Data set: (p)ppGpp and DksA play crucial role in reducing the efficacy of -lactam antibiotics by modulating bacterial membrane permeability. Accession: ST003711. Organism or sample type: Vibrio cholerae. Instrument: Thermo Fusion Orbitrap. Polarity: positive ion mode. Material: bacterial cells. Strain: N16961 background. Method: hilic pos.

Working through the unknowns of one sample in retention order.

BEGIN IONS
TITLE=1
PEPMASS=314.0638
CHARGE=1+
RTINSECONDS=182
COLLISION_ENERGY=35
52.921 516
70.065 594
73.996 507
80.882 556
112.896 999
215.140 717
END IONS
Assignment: Composition C11H17KNO7+; not identified further. Another ion of the same compound would help confirm this. Some main peaks are unassigned, so the spectrum may be mixed.

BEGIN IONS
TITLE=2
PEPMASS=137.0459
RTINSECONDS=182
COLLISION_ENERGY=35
55.029 49 C2H3N2+ (C3H2N2O lost)
81.070 89
85.874 38
94.040 72 C4H4N3+ (HNCO lost)
95.086 50
110.035 102 C4H4N3O+ (HCN lost)
119.036 183 C5H3N4+ (H2O lost)
137.046 999 C5H5N4O+ (precursor)
END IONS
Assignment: [M+H]+ of C5H4N4O; best candidate, uncertain: Hypoxanthine, Oc1ncnc2nc[nH]c12. The spectrum may be mixed.
Possible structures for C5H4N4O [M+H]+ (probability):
- Hypoxanthine, Oc1ncnc2nc[nH]c12, p=67%
- Allopurinol, Oc1ncnc2n[nH]cc12, p=7%
- none of these, p=26%

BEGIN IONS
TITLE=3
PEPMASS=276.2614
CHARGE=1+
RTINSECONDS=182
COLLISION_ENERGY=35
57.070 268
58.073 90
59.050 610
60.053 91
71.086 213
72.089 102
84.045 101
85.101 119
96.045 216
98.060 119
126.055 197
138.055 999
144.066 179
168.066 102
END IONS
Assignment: Composition C16H35O3+; not identified further. What was isolated is the M+1 isotope of that ion. The spectrum may be mixed.

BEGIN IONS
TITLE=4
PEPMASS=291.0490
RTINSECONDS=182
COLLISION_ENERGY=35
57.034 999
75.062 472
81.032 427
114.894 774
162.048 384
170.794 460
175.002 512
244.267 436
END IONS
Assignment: [M+K]+ of C10H12N4O4; best candidate, uncertain: Deoxyinosine, O=c1[nH]cnc2c1ncn2C1CC(O)C(CO)O1. Some main peaks are unassigned, so the spectrum may be mixed.

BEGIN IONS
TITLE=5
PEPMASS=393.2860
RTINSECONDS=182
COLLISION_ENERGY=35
57.070 78 C4H9+
80.010 27
86.938 30
106.065 35
112.896 154
209.129 47 C11H17N2O2+ (C10H20N2O lost)
250.919 26
262.062 26
293.186 39
294.101 31
302.188 98
376.261 999 C21H34N3O3+ (NH3 lost)
END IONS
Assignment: Tentatively CC(C)(C)C(=O)Nc1cc(NC(=O)C(C)(C)C)cc(NC(=O)C(C)(C)C)c1 or a related isomer (C21H33N3O3, [M+NH4]+).
Possible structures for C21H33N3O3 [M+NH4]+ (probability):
- CC(C)(C)C(=O)Nc1cc(NC(=O)C(C)(C)C)cc(NC(=O)C(C)(C)C)c1, p=36%
- none of these, p=64%

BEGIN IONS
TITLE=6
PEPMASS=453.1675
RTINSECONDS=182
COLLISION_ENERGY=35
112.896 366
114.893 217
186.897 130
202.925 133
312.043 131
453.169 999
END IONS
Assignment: Best ion formula, uncertain: C24H30KO6+. Another ion of the same compound would help confirm this.

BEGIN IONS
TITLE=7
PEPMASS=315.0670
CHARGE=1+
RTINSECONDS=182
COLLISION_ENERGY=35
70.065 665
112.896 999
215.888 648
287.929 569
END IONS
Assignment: Reads as inorganic or metal-containing ion.

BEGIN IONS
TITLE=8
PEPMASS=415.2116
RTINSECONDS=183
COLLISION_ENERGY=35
65.094 48
78.972 52
84.045 47
112.896 63
114.893 131
119.086 999 C9H11+
132.167 51
137.843 60
206.959 48
287.338 59
312.386 53
369.168 64
END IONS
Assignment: Best ion formula, uncertain: C24H31O6+.
Possible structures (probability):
- Schizandrin, COc1cc2c(c(OC)c1OC)-c1c(cc(OC)c(OC)c1OC)CC(C)(O)C(C)C2 as [M+H-H2O]+, p=42%
- Dimethyldibenzylidene sorbitol, Cc1ccc(C2OC3COC(c4ccc(C)c(C)c4)OC3C(C(O)CO)O2)cc1C as [M+H]+, p=4%
- none of these, p=54%

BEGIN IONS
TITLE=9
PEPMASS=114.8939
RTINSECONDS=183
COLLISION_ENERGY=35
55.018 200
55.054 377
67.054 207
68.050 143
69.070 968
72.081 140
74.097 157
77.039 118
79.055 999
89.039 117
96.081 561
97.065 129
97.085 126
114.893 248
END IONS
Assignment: No confident formula. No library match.

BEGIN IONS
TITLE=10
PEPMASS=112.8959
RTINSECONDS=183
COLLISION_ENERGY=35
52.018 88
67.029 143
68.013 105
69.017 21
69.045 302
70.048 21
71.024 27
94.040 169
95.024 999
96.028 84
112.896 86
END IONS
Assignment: No confident formula. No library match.

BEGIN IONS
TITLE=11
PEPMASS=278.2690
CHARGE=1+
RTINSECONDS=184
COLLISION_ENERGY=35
57.070 325 C4H9+
59.050 999 C3H7O+
71.086 254 C5H11+
85.102 279 C6H13+ (C9H23NO3 lost)
103.076 699 C5H11O2+ (C10H25NO lost)
121.086 128 C5H13O3+ (C10H23N lost)
149.024 45
181.779 33
201.046 53
219.058 61
END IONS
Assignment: Tentatively 1-[2-(2-methoxyethoxy)ethoxy]decane, CCCCCCCCCCOCCOCCOC or a related isomer (C15H32O3, [M+NH4]+). Likely class: Organooxygen compounds.
Possible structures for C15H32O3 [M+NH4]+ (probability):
- 1-[2-(2-methoxyethoxy)ethoxy]decane, CCCCCCCCCCOCCOCCOC, p=52%
- 2-(1-decoxypropan-2-yloxy)ethanol, CCCCCCCCCCOCC(C)OCCO, p=4%
- none of these, p=44%

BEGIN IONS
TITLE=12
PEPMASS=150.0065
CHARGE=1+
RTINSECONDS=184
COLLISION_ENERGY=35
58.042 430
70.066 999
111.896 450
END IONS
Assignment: Composition C4H5KN3O+; not identified further. Another ion of the same compound would help confirm this. Some main peaks are unassigned, so the spectrum may be mixed.

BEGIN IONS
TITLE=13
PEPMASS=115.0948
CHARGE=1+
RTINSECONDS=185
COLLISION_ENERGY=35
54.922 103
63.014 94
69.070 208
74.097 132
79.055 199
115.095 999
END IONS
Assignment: [M+H]+ of C6H11NO; best candidate, uncertain: Caprolactam, OC1=NCCCCC1. What was isolated is the M+1 isotope of that ion. The spectrum may be mixed.

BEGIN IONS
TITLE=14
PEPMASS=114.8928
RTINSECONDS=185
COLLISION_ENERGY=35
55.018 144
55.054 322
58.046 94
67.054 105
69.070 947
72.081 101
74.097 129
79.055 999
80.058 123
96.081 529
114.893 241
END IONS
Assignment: No confident formula. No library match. The spectrum may be mixed.

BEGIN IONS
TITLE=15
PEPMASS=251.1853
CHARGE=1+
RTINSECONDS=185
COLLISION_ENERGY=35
57.034 172 C3H5O+ (C9H22O4 lost)
59.050 999 C3H7O+ (C9H20O4 lost)
74.060 154
117.091 70 C6H13O2+ (C6H14O3 lost)
168.853 55
END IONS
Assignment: Likely Tetrapropylene glycol, CC(O)COC(C)COC(C)COC(C)CO (C12H26O5, [M+H]+). Likely class: Organooxygen compounds.
Possible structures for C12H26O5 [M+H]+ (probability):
- Tetrapropylene glycol, CC(O)COC(C)COC(C)COC(C)CO, p=71%
- CC(O)COC(C)COCC(C)OCC(C)O, p=4%
- none of these, p=25%
